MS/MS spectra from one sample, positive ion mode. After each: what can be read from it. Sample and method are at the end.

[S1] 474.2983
'57.0707','10' C4H9+; '67.0550','5' C5H7+; '81.0705','6' C6H9+; '95.0860','9' C7H11+; '109.1016','4' C8H13+;
'178.0780','49' C14H10+•; '179.0858','100' C14H11+; '180.0891','7'; '251.0469','62'; '304.8701','9'
Ion C29H41NNaO3+, likely [M+Na]+ of C29H41NO3; structure open. Likely class: Fluorenes. Another ion of the same compound would help confirm this. The spectrum may be mixed. RT = 15.2 min Energy setting: 55.

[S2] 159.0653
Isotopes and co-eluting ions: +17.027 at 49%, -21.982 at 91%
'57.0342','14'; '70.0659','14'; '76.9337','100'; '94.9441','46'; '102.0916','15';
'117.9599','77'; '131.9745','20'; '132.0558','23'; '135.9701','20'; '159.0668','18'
Likely inorganic or metal-containing ion. A better scan would help confirm this. RT = 15.3 min Energy setting: 55.

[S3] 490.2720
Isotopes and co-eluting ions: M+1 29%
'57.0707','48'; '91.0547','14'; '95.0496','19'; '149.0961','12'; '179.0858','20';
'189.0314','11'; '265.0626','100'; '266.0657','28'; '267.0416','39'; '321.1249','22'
The ion is C29H41KNO3+. Another ion of the same compound would help confirm this. RT = 15.3 min Energy setting: 55.

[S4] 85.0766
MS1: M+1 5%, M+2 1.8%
'55.0777','2'; '56.0503','10' C3H6N+ (CH3N lost); '57.0456','4' C2H5N2+ (C2H4 lost); '57.0537','6'; '58.0660','20' C3H8N+ (HCN lost);
'66.0816','3'; '68.0502','25' C4H6N+ (NH3 lost); '70.0729','2'; '79.9792','2'; '85.0767','100' precursor
Ion C4H9N2+, likely [M+H]+ of C4H8N2; structure open. RT = 15.3 min Energy setting: 55.

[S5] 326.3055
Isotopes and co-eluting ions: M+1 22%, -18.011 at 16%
'57.0708','25' C4H9+; '70.0658','11' C4H8N+; '75.0267','11'; '88.0763','100' C4H10NO+; '93.0372','37';
'116.0530','11'; '152.0625','14'; '179.0869','10'; '180.0894','18'; '284.2948','12'
Ion C20H40NO2+, likely [M+H]+ of C20H39NO2; structure open. RT = 15.3 min Energy setting: 55.

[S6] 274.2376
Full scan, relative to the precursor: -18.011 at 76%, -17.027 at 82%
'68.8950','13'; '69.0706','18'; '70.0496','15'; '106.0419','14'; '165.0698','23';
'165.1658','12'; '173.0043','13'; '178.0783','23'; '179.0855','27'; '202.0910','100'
Ion formula probably C15H32NO3+. Another ion of the same compound would help confirm this. Much of the strong signal is not assigned to this ion. RT = 15.3 min Energy setting: 55.

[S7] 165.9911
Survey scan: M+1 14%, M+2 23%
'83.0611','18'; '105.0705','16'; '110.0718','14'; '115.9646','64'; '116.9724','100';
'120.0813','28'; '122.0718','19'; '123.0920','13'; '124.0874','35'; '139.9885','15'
Not annotated. RT = 15.4 min Energy setting: 55.

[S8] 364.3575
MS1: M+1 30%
'55.0551','53' C4H7+; '57.0708','33' C4H9+; '67.0551','58' C5H7+; '69.0706','55' C5H9+; '81.0706','64' C6H9+;
'83.0863','57' C6H11+; '95.0862','67' C7H11+; '97.1017','40' C7H13+; '202.2093','100'; '304.8667','58'
Ion formula probably C24H46NO+. RT = 15.4 min Energy setting: 55.

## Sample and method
Species: Bacteroides fragilis
MS platform: Thermo Q-Exactive HF
Study design: Stable isotope-resolved metabolomics of polyamine biosynthesis by gut microbes. Fecal microbes from healthy humans and mice, and single Bacteroides strains, were incubated anaerobically with 13C-labelled inulin. Human and mouse microbiomes are compared.
Run details: time: 24 h; strain: ATCC 25285; material: microbial cells; treatment: 13C-labelled inulin tracer; method: Fmoc-derivatization-LC-HRMS
Project: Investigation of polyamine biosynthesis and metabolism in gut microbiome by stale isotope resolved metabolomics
